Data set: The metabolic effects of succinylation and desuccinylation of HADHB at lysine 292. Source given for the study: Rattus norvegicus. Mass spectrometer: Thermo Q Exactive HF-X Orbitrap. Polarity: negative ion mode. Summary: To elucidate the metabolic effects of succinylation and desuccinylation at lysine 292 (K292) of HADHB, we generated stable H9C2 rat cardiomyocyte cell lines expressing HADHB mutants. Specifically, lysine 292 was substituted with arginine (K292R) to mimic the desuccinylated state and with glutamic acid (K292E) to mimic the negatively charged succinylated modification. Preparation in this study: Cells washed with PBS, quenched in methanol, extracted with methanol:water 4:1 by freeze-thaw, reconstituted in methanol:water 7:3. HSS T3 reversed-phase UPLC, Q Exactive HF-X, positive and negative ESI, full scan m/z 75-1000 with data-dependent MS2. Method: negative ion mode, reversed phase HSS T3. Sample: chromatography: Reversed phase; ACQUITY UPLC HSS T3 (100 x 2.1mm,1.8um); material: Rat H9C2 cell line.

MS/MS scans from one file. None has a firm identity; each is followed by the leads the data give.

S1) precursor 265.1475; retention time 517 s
vs (above 50% of base peak)	96.9588 [HO4S-],265.1465 [precursor]
Ion formula probably C12H25O4S-. Class: Organic sulfuric acids and derivatives. Confidence 0.68.
Structure candidates for C12H26O4S [M-H]-, most likely first: Dodecyl sulfate, CCCCCCCCCCCCOS(=O)(=O)O (0.26); not listed (0.74)

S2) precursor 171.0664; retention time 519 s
vs (above 50% of base peak)	171.0668 [precursor],130.0393 [C7H4N3- (C2H3N lost)],65.0135 [C3HN2-]
s (15-50%)	106.0404 [C5H4N3- (C4H3N lost)],144.0552 [C8H6N3- (HCN lost)],129.0452 [C8H5N2- (CH2N2 lost)],89.0132,105.0441 [C6H5N2- (C3H2N2 lost)]
m (4-15%)	131.0350,145.0508 [C7H5N4- (C2H2 lost)],66.0084,136.8617,118.0398 [C6H4N3- (C3H3N lost)],127.0760,120.0563,134.8643,81.0448,78.9578,90.0086 [C4N3- (C5H7N lost)],129.0327
w (below 4%)	83.0495,79.0286,156.0441,144.0180,121.0506,127.1111,116.0242
Ion formula probably C9H7N4-. This spectrum alone may not be enough to confirm it. Confidence 0.64.
Structure candidates for C9H8N4 [M-H]-, most likely first: 2-(2-phenylhydrazinyl)propanedinitrile, N#CC(C#N)NNc1ccccc1 (0.11); CC(CC(C#N)C#N)C(C#N)C#N (in silico) (0.04); 2-ethylpropane-1,1,3,3-tetracarbonitrile, CCC(C(C#N)C#N)C(C#N)C#N (0.03); not listed (0.82)

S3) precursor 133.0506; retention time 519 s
vs (above 50% of base peak)	107.0354 [C4H3N4- (C2H2 lost)],133.0500 [precursor],65.0134 [C3HN2- (C3H4N2 lost)],91.0293 [C5H3N2- (CH2N2 lost)],92.0238 [C4H2N3- (C2H3N lost)]
s (15-50%)	115.0021,106.0404 [C5H4N3- (HCN lost)],71.0127,67.0293 [C3H3N2- (C3H2N2 lost)]
C6H5N4-; most likely C6H6N4 as [M-H]-. No structure assigned. Confidence 0.84.
Structure candidates for C6H6N4 [M-H]-, most likely first: 1H-imidazo[4,5-b]pyridin-7-amine, Nc1ccnc2nc[nH]c12 (0.04); 2-(1H-imidazol-2-yl)-1H-imidazole, c1c[nH]c(-c2ncc[nH]2)n1 (0.04); 6-Methylpurine, Cc1ncnc2nc[nH]c12 (0.04); not listed (0.88)

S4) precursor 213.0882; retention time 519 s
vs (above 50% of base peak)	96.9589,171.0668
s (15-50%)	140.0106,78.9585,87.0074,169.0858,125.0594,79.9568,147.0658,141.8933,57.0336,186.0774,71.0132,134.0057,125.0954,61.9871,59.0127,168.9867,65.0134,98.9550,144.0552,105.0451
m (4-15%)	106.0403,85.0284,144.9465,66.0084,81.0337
Ion formula probably C10H9N6-. This spectrum alone may not be enough to confirm it. Some main peaks are unassigned, so the spectrum may be mixed.

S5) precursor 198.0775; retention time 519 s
vs (above 50% of base peak)	162.8369
s (15-50%)	171.0663 [C9H7N4- (HCN lost)],160.8412,65.0133 [C3HN2-],157.0505 [C8H5N4- (C2H3N lost)],198.0777 [precursor],156.0561 [C9H6N3- (CH2N2 lost)],106.0402 [C5H4N3- (C5H4N2 lost)]
m (4-15%)	130.0389 [C7H4N3- (C3H4N2 lost)],105.0450 [C6H5N2- (C4H3N3 lost)],132.0553 [C7H6N3- (C3H2N2 lost)],144.0548 [C8H6N3- (C2H2N2 lost)],61.9869,133.0510 [C6H5N4- (C4H3N lost)],91.0292 [C5H3N2-],129.0452 [C8H5N2- (C2H3N3 lost)],158.0576,66.0090,116.0242,92.0247 [C4H2N3-],135.0442,172.0631,89.0131
w (below 4%)	131.0351,180.0764,96.9589,115.0284,147.0658
C10H8N5-; most likely C10H9N5 as [M-H]-. No structure assigned. Confidence 0.85.

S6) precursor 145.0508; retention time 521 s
vs (above 50% of base peak)	118.0397 [C6H4N3- (HCN lost)]
s (15-50%)	145.0511 [precursor]
m (4-15%)	77.0135 [C4HN2- (C3H4N2 lost)],65.0134 [C3HN2- (C4H4N2 lost)],64.0182 [C4H2N- (C3H3N3 lost)],101.0591,119.0435
w (below 4%)	81.0446,105.0451
Ion formula probably C7H5N4-. Confidence 0.81.

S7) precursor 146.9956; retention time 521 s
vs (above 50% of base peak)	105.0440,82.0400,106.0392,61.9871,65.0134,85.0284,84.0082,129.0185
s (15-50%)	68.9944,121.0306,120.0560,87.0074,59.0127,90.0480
By mass alone: 84.0082 C3H2NO2-, 59.0127 C2H3O2-.

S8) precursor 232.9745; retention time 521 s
vs (above 50% of base peak)	59.0128 [C2H3O2-]
m (4-15%)	188.9858 [C8H7Cl2O- (CO2 lost)]
w (below 4%)	124.0390
C9H7Cl2O3-; most likely C9H8Cl2O3 as [M-H]-. No structure assigned. Confidence 0.86.

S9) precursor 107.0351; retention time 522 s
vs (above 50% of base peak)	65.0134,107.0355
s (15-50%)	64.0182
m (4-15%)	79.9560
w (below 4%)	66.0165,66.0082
Tentative formulas, best first: C4H3N4- (71% of fragment height). Top candidate: [M-H]- of C4H4N4. By mass alone: 64.0182 C4H2N-.

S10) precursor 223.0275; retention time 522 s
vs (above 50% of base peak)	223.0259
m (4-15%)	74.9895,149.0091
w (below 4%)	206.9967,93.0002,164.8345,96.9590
Tentative formulas, best first: C8H7N4O2S- (82% of fragment height).

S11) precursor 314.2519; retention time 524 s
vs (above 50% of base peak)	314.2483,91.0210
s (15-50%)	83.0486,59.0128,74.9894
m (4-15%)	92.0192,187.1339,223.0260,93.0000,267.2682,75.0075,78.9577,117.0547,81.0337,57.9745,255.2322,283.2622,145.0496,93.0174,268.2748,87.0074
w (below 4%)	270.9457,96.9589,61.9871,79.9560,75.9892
By mass alone: 75.0075 C2H3O3-, 59.0128 C2H3O2-.

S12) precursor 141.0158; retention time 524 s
vs (above 50% of base peak)	59.0127 [C2H3O2- (C2H3NaO2 lost)]
Ion formula probably C4H6NaO4-. Another ion of the same compound would help confirm this. Confidence 0.73.

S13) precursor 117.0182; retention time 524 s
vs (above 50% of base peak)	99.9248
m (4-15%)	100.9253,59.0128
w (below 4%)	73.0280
Ion formula C4H5O4-; adduct and structure open.

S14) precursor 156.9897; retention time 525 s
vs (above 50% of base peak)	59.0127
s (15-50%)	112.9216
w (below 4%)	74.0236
Mass differences fit H3PO4 to 59.0127. By mass alone: 59.0127 C2H3O2-.

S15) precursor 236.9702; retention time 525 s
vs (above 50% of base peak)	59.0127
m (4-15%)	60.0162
Tentative formulas, best first: C6H5O8S- (66% of fragment height); C7H7ClO5P- (79% of fragment height); C8H7Cl2O4- (79% of fragment height). By mass alone: 59.0127 C2H3O2-.
